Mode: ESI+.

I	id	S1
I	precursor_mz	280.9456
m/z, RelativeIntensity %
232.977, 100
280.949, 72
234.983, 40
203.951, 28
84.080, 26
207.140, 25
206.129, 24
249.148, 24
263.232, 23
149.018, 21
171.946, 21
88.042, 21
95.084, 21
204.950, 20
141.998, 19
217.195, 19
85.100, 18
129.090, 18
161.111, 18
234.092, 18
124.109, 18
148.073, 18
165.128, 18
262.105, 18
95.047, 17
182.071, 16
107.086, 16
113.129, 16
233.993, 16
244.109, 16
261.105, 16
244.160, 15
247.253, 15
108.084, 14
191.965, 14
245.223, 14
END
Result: Not annotated. tR 1.1 min.

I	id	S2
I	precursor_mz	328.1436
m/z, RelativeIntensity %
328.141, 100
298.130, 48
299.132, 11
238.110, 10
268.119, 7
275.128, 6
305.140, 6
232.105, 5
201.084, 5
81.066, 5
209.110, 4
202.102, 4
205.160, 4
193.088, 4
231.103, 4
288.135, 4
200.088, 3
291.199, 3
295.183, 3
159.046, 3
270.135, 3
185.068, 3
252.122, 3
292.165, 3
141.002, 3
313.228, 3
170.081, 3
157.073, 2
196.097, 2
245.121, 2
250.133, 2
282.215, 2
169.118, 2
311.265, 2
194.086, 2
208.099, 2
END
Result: Precursor loses CH2O to 298.130. By mass alone: 170.081 C8H12NO3+. tR 3.4 min.

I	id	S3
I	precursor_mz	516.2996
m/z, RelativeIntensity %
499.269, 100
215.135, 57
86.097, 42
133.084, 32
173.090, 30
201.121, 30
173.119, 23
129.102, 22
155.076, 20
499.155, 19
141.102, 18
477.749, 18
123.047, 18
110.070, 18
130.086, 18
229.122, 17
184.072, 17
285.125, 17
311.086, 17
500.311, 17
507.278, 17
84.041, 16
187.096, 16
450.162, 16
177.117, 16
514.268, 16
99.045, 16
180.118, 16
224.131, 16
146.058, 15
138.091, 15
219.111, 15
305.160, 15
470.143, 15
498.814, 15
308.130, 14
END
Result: Tentative composition C22H46NO12+. A better scan would help confirm this. Much of the strong signal is not assigned to this ion. tR 2.5 min.

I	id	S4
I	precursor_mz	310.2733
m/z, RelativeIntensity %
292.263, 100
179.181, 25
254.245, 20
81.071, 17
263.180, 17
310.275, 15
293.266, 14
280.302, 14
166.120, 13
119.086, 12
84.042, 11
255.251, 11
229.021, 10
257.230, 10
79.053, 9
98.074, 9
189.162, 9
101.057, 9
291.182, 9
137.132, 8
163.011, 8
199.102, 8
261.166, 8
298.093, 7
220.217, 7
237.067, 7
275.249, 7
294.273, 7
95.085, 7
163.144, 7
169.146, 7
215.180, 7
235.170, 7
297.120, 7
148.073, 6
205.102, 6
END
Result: The ion is C19H36NO2+. tR 4.1 min.

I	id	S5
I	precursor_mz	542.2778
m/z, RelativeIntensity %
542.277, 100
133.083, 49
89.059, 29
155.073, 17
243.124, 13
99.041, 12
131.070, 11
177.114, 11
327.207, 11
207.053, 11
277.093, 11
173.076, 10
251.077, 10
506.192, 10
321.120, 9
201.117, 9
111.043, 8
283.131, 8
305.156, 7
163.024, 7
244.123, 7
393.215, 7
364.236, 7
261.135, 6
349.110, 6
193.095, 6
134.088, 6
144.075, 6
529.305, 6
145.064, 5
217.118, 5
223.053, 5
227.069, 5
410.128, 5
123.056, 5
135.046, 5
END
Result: By mass alone: 144.075 C5H10N3O2+, 89.059 C4H9O2+. tR 2.7 min.

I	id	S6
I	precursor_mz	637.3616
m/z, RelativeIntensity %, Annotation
222.111, 100, C12H16NO3+
345.180, 34, C19H25N2O4+
373.178, 17, C25H25O3+
162.089, 14, 
180.100, 12, C8H12N4O+•
637.357, 11, C35H49N4O7+ (precursor)
223.111, 11, C16H15O+
498.258, 10, C27H36N3O6+ (loss of C8H13NO)
512.284, 7, 
191.094, 6, 
383.191, 6, C17H27N4O6+
137.058, 6, C8H9O2+
225.133, 6, 
330.153, 6, C15H24NO7+
160.078, 5, 
237.083, 5, 
254.082, 5, 
190.088, 5, 
204.108, 5, 
146.095, 5, C10H12N+
205.005, 5, 
314.149, 5, C17H20N3O3+
219.079, 4, C16H11O+
251.087, 4, C8H15N2O7+
418.191, 4, 
452.186, 4, 
594.343, 4, 
331.159, 4, C13H23N4O6+
561.289, 4, 
145.112, 4, 
198.107, 4, C5H16N3O5+
275.153, 4, C19H19N2+
554.406, 4, 
186.112, 4, C9H16NO3+
208.116, 4, C8H18NO5+
343.164, 4, C19H23N2O4+
END
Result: Tentative composition C35H49N4O7+. A better scan would help confirm this. tR 3.2 min.

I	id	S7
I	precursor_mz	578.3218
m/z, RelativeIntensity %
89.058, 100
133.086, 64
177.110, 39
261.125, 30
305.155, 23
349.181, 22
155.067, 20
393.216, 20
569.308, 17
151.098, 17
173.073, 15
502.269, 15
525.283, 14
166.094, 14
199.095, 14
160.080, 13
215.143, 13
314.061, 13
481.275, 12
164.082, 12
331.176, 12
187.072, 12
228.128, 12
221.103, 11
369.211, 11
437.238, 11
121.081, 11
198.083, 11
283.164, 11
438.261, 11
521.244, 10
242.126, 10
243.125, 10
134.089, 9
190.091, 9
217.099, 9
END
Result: By mass alone: 133.086 C6H13O3+, 89.058 C4H9O2+. tR 2.7 min.

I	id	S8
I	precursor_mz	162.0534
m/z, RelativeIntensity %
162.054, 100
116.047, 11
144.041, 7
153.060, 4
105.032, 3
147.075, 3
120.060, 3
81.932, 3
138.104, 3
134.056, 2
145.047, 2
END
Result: Precursor loses CH2O2 to 116.047. tR 2.3 min.

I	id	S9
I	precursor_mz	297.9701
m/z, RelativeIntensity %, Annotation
280.945, 100, C7H6ClN2O4S2+ (loss of NH3)
286.953, 25, 
282.942, 24, 
232.978, 16, C7H6ClN2O3S+ (loss of H3NOS)
288.948, 14, 
234.977, 10, 
204.978, 9, 
281.945, 8, 
283.941, 7, 
129.000, 7, C5H5O2S+ (loss of C2H4ClN3O2S)
280.119, 6, 
203.951, 5, C6H3ClNO3S+ (loss of CH6N2OS)
220.972, 5, 
257.255, 5, 
169.016, 4, 
264.045, 4, 
86.102, 4, 
130.058, 4, 
234.157, 4, 
118.054, 4, 
177.955, 4, C5H5ClNS2+ (loss of C2H4N2O4)
188.967, 4, C6H5O3S2+ (loss of CH4ClN3O)
296.156, 4, 
131.138, 4, 
172.947, 4, 
151.986, 4, 
279.098, 4, 
97.083, 4, 
136.063, 4, 
145.980, 4, 
218.123, 4, 
222.971, 4, 
239.092, 4, 
255.066, 4, 
159.959, 3, 
209.120, 3, 
END
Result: Likely Hydrochlorothiazide, NS(=O)(=O)c1cc2c(cc1Cl)NCNS2(=O)=O (C7H8ClN3O4S2, [M+H]+). Likely class: Benzothiazines. tR 1.1 min.
Ranked candidates for C7H8ClN3O4S2 [M+H]+: 0.87 Hydrochlorothiazide, NS(=O)(=O)c1cc2c(cc1Cl)NCNS2(=O)=O; 0.13 none of these

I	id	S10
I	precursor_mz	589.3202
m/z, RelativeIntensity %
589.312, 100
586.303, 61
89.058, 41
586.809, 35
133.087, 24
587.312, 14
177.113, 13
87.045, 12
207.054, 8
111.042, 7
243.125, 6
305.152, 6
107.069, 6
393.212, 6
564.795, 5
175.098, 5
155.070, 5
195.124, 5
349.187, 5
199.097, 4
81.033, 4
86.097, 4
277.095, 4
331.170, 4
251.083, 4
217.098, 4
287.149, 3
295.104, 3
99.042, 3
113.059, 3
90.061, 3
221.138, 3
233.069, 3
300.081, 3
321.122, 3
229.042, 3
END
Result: By mass alone: 107.069 C4H11O3+, 87.045 C4H7O2+, 86.097 C5H12N+, 81.033 C5H5O+. tR 2.7 min.

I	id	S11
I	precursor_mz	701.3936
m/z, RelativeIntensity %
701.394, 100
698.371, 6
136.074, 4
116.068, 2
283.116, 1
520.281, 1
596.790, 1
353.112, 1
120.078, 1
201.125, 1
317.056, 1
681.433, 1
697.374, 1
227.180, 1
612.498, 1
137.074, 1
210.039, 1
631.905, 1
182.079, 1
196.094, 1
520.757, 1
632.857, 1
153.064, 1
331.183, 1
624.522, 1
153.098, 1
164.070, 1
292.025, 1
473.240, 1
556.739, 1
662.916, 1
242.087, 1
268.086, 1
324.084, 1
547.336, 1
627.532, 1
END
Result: The ion is C30H62NaO16+. Another ion of the same compound would help confirm this. tR 2.6 min.

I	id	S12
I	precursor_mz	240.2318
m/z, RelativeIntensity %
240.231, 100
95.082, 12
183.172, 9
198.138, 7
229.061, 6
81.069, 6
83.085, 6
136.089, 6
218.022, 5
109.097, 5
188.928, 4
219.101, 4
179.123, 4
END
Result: Tentative composition C15H30NO+. tR 3.5 min.

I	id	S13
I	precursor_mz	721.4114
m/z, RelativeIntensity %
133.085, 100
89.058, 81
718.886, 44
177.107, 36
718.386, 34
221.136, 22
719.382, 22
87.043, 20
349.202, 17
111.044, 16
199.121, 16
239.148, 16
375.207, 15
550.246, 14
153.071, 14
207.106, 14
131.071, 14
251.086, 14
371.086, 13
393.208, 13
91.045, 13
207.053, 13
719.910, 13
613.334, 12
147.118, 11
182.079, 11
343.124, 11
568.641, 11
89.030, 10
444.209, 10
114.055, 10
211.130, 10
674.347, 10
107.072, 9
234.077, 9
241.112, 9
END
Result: By mass alone: 114.055 C5H8NO2+, 111.044 C6H7O2+, 87.043 C4H7O2+. tR 2.8 min.

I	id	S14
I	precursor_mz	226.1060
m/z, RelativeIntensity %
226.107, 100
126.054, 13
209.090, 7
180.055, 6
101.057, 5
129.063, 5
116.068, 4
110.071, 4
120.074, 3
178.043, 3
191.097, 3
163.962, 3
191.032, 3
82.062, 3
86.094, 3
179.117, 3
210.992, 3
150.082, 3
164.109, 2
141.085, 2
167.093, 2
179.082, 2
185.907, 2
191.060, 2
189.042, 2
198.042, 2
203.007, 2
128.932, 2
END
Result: Tentative composition C11H16NO4+. A better scan would help confirm this. tR 0.8 min.

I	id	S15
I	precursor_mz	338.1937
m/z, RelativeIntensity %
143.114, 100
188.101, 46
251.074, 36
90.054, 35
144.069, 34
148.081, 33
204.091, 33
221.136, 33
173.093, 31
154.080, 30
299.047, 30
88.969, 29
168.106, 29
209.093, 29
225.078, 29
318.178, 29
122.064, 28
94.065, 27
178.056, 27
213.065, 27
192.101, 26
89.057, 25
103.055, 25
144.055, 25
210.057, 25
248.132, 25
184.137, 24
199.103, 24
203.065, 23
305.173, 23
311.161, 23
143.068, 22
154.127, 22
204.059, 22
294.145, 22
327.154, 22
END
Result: By mass alone: 94.065 C6H8N+, 90.054 C3H8NO2+. tR 2.6 min.

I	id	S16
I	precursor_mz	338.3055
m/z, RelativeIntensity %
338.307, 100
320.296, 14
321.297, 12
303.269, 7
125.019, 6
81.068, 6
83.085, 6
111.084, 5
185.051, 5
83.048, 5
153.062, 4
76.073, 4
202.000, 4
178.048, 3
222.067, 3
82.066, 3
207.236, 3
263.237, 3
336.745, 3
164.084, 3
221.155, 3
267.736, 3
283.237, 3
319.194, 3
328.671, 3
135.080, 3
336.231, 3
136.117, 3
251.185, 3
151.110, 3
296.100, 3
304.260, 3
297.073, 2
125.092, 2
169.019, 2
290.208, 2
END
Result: By mass alone: 135.080 C9H11O+, 83.085 C6H11+. tR 4.6 min.

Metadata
Sample origin: Homo sapiens
Mass spectrometer: maXis
Material: feces
Method: reverse phase C18, ESI positive, maXis II
Extract: methanol-water (1:1)
Clinical group: healthy
Data set: twin study
MassIVE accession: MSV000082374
